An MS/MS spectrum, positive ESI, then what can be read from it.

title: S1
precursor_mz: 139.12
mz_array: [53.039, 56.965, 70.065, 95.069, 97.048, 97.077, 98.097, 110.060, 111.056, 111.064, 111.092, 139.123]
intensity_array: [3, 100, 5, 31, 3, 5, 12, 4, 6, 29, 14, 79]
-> Unassigned. RT 10.3 min.

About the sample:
Species: Homo sapiens
Acquired on: Q Exactive
Study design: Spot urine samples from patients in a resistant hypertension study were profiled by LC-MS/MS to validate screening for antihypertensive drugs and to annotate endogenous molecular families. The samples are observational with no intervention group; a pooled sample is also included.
Smoking: NonSmoker
Clinical group: resistant hypertension patients
Material: urine
Extract: chloroform/methanol/water (1:3:1)
Method: pHILIC, Q Exactive, positive mode MS/MS
Dataset: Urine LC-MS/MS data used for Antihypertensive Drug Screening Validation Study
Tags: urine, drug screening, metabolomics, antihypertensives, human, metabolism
